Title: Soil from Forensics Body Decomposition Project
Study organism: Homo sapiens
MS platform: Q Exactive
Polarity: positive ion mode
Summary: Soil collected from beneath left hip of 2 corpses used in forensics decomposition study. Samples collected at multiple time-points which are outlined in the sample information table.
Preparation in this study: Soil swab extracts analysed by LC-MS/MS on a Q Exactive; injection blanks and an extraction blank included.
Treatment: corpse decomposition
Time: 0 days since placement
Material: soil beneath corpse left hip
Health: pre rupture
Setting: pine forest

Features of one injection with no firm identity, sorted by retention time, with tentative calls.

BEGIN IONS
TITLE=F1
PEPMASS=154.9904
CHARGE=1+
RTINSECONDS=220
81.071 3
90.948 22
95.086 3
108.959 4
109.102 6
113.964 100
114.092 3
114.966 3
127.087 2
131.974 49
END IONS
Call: Probably not a sample metabolite as such: iron adduct ion, FeC4H7N2O+. (p = 0.92)

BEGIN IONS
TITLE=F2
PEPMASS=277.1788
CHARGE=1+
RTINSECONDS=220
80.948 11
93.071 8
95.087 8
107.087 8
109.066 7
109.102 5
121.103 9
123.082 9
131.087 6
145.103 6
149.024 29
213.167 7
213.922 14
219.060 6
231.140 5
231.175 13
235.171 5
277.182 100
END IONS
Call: Tentative composition C17H25O3+. A better scan would help confirm this.

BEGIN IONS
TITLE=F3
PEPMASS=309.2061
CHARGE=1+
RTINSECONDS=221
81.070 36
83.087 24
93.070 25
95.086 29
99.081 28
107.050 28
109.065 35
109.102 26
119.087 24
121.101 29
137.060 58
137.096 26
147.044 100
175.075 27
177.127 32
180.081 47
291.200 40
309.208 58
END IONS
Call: Tentative composition C18H29O4+. (p = 0.84).
Annotated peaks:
  81.070 C6H9+
  93.070 C7H9+
  95.086 C7H11+
  99.081 C6H11O+
  107.050 C7H7O+
  109.065 C7H9O+
  109.102 C8H13+
  137.060 C8H9O2+
  137.096 C9H13O+
  147.044 C9H7O2+
  177.127 C12H17O+
  309.208 C18H29O4+ (precursor)

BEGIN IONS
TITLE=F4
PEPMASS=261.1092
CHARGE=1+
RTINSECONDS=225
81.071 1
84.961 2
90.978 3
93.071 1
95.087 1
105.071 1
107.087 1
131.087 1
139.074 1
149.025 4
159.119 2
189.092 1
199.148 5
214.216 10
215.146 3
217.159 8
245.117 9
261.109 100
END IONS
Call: Tentative composition C10H17N2O6+. This spectrum alone may not be enough to confirm it.

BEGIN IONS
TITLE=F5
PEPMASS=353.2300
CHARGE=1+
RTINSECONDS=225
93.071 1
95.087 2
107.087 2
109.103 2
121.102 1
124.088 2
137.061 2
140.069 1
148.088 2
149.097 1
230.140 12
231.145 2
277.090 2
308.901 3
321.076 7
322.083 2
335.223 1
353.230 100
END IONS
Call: Tentative composition C20H33O5+. This spectrum alone may not be enough to confirm it.

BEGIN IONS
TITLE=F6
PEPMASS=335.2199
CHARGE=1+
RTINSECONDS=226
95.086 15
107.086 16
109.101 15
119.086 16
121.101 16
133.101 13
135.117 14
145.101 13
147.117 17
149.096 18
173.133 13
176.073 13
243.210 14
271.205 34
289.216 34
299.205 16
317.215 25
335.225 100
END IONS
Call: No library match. No confident formula. Losses from the precursor: CH2O2 to 289.216, CH2O2 + H2O to 271.205. Low-mass fragments fit 173.133 C13H17+, 147.117 C11H15+, 145.101 C11H13+, 135.117 C10H15+, 119.086 C9H11+, 109.101 C8H13+, 107.086 C8H11+, 95.086 C7H11+.

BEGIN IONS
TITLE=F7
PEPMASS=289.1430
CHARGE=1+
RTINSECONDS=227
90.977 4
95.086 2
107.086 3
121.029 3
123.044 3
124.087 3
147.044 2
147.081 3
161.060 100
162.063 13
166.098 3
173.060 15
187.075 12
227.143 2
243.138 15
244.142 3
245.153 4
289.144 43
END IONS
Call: [M+H]+ of C17H20O4; best candidate, uncertain: CC1(C(=O)O)CCCC2(C)c3ccc(O)cc3C(=O)CC12. Class: Prenol lipids. (p = 0.64).
Annotated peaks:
  161.060 C10H9O2+
  173.060 C11H9O2+
  187.075 C12H11O2+
  243.138 C16H19O2+ (loss of CH2O2)
  289.144 C17H21O4+ (precursor)
Possible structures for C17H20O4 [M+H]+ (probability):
  CC1(C(=O)O)CCCC2(C)c3ccc(O)cc3C(=O)CC12 0.64
  CC1(C(=O)O)CCCC2(C)c3cc(O)ccc3C(=O)CC12 (in silico) 0.03
  none of these 0.33

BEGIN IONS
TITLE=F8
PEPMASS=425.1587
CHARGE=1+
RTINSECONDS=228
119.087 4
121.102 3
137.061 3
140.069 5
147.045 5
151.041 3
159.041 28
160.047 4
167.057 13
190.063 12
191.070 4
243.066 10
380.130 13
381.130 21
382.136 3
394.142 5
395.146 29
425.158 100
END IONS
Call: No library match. No confident formula. Low-mass fragments fit 137.061 C8H9O2+.

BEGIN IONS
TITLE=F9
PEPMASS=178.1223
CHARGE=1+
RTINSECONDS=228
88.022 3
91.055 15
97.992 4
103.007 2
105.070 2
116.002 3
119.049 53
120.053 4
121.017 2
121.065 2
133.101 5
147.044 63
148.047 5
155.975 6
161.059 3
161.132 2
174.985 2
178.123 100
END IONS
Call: The ion is C11H16NO+. (p = 1.00).
Annotated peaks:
  91.055 C7H7+ (loss of C4H9NO)
  119.049 C8H7O+ (loss of C3H9N)
  178.123 C11H16NO+ (precursor)

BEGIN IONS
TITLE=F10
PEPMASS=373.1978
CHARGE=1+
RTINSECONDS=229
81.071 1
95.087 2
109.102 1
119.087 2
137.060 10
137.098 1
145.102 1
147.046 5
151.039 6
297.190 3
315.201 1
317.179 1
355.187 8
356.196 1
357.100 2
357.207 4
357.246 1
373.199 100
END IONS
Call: Tentative composition C20H30NaO5+. (p = 0.78).
Annotated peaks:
  81.071 C6H9+
  95.087 C7H11+
  109.102 C8H13+
  119.087 C9H11+
  137.060 C8H9O2+
  145.102 C11H13+
  151.039 C8H7O3+
  355.187 C20H28NaO4+ (loss of H2O)
  356.196 C20H29NaO4+•
  373.199 C20H30NaO5+ (precursor)

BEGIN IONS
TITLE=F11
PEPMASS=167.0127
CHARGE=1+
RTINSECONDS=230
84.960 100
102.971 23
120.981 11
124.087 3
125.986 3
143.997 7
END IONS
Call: Reads as inorganic or metal-containing ion. (p = 0.80)

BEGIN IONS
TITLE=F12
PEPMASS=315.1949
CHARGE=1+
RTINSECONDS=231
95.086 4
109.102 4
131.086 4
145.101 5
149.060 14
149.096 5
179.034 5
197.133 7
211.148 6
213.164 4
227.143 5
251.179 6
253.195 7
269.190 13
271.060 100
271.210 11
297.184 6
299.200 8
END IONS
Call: The ion is C20H27O3+. Much of the strong signal is not assigned to this ion.

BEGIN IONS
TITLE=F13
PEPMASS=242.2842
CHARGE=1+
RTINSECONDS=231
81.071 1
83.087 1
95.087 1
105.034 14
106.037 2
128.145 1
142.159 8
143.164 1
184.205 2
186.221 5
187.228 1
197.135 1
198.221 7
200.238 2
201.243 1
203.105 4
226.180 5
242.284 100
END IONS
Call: The ion is C16H36N+. (p = 0.97).
Annotated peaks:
  83.087 C6H11+
  142.159 C9H20N+
  184.205 C12H26N+ (loss of C4H10)
  186.221 C12H28N+ (loss of C4H8)
  198.221 C13H28N+ (loss of C3H8)
  200.238 C13H30N+ (loss of C3H6)
  242.284 C16H36N+ (precursor)

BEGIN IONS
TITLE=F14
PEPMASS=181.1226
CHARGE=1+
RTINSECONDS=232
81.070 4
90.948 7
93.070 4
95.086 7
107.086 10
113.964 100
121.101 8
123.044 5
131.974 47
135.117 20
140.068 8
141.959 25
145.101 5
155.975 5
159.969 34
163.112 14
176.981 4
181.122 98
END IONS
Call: Ion C11H17O2+, likely [M+H]+ of C11H16O2; structure open. Much of the strong signal is not assigned to this ion.

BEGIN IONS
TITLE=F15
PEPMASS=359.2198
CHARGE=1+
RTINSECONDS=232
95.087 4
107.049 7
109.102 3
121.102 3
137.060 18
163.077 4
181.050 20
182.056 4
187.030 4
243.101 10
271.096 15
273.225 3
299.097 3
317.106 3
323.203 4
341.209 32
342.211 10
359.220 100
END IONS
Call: Tentative composition C20H32NaO4+. A better scan would help confirm this. (p = 0.83).
Annotated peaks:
  107.049 C7H7O+
  109.102 C8H13+
  137.060 C8H9O2+
  181.050 C9H9O4+
  341.209 C20H30NaO3+ (loss of H2O)
  359.220 C20H32NaO4+ (precursor)
Possible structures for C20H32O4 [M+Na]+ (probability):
  Prostaglandin A1, CCCCCC(O)C=CC1C=CC(=O)C1CCCCCCC(=O)O 0.07
  11-deoxy Prostaglandin E2, CCCCCC(O)C=CC1CCC(=O)C1CC=CCCCC(=O)O 0.04
  none of these 0.89

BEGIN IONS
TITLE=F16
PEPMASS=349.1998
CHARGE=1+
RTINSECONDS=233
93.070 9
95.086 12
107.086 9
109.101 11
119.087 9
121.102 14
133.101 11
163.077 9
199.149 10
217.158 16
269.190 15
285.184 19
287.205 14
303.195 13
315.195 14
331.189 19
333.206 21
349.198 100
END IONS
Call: Tentative composition C20H29O5+.

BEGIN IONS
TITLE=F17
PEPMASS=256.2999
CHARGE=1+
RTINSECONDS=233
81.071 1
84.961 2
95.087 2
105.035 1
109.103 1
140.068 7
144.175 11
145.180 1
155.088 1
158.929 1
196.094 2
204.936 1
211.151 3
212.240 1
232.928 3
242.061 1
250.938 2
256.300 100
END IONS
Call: The ion is C17H38N+. A better scan would help confirm this.

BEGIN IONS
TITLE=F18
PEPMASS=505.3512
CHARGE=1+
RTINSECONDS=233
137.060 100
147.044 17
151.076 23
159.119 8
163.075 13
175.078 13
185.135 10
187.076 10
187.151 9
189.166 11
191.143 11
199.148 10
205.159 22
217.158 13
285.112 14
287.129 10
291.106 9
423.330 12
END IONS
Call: Tentative composition C30H49O6+. (p = 0.88).
Annotated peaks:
  137.060 C8H9O2+
  147.044 C9H7O2+
  151.076 C9H11O2+
  163.075 C10H11O2+
  187.076 C12H11O2+
  191.143 C13H19O+
  199.148 C15H19+
  205.159 C14H21O+
  217.158 C15H21O+

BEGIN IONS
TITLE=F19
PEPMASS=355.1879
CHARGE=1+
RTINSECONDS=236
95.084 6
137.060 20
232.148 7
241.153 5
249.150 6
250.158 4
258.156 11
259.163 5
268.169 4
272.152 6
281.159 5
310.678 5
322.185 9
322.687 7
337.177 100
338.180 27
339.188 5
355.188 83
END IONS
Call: Ion C20H28NaO4+, likely [M+Na]+ of C20H28O4; structure open. A better scan would help confirm this. (p = 0.71).
Annotated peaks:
  95.084 C7H11+
  137.060 C8H9O2+
  249.150 C15H21O3+
  337.177 C20H26NaO3+ (loss of H2O)
  355.188 C20H28NaO4+ (precursor)

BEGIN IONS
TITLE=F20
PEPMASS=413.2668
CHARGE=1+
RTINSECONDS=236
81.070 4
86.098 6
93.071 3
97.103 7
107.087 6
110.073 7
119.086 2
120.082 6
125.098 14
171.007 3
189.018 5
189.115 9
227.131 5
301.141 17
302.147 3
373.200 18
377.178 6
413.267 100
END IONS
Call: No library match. No confident formula. Low-mass fragments fit 119.086 C9H11+, 93.071 C7H9+, 81.070 C6H9+.

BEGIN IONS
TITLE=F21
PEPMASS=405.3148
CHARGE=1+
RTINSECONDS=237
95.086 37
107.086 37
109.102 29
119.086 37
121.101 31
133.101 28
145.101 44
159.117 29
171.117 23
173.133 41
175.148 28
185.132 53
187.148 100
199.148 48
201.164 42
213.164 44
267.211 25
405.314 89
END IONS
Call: Tentative composition C29H41O+. (p = 0.59).
Annotated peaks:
  95.086 C7H11+
  107.086 C8H11+
  109.102 C8H13+
  119.086 C9H11+
  145.101 C11H13+
  159.117 C12H15+
  171.117 C13H15+
  173.133 C13H17+
  175.148 C13H19+
  185.132 C14H17+
  187.148 C14H19+
  199.148 C15H19+
  201.164 C15H21+
  213.164 C16H21+
  267.211 C20H27+
  405.314 C29H41O+ (precursor)

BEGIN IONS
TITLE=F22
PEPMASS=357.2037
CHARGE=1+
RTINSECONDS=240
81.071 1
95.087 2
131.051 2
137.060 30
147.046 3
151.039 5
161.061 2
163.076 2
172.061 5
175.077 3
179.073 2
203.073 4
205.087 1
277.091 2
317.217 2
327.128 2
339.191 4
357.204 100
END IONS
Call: Tentative composition C20H30NaO4+. This spectrum alone may not be enough to confirm it. (p = 0.67).
Annotated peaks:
  95.087 C7H11+
  137.060 C8H9O2+
  151.039 C8H7O3+
  163.076 C10H11O2+
  205.087 C12H13O3+
  339.191 C20H28NaO3+ (loss of H2O)
  357.204 C20H30NaO4+ (precursor)

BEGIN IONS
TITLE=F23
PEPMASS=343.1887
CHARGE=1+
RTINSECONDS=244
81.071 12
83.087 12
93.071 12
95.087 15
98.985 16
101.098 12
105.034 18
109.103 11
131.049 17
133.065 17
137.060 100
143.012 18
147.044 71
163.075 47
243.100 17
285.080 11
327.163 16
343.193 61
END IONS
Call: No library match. Ranked ion formulas (unconfirmed): C14H32O7P+ (73% of fragment height). Low-mass fragments fit 93.071 C7H9+, 83.087 C6H11+, 81.071 C6H9+.

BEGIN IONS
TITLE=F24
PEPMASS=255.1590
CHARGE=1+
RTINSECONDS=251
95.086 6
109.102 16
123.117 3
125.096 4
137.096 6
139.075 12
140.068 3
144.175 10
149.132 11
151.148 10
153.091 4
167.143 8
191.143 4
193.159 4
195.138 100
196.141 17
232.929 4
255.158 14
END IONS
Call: Ion C14H23O4+, likely [M+H]+ of C14H22O4; structure open. (p = 0.89).
Annotated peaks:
  95.086 C7H11+
  109.102 C8H13+
  125.096 C8H13O+
  137.096 C9H13O+
  139.075 C8H11O2+
  149.132 C11H17+
  151.148 C11H19+
  167.143 C11H19O+ (loss of C3H4O3)
  191.143 C13H19O+ (loss of CH2O2 + H2O)
  193.159 C13H21O+ (loss of CH2O3)
  195.138 C12H19O2+ (loss of C2H4O2)
  255.158 C14H23O4+ (precursor)

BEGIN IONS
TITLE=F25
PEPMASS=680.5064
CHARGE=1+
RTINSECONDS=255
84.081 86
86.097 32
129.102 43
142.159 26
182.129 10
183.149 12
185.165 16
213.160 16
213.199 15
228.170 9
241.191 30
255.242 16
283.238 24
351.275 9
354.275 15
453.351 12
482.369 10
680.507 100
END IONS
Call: Tentative composition C35H66N7O6+. (p = 0.69).
Annotated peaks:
  84.081 C5H10N+
  86.097 C5H12N+
  129.102 C6H13N2O+
  142.159 C9H20N+
  182.129 C9H16N3O+
  183.149 C10H19N2O+
  185.165 C10H21N2O+
  213.160 C11H21N2O2+
  228.170 C11H22N3O2+
  241.191 C13H25N2O2+
  255.242 C15H31N2O+
  283.238 C16H31N2O2+
  354.275 C19H36N3O3+
  680.507 C35H66N7O6+ (precursor)
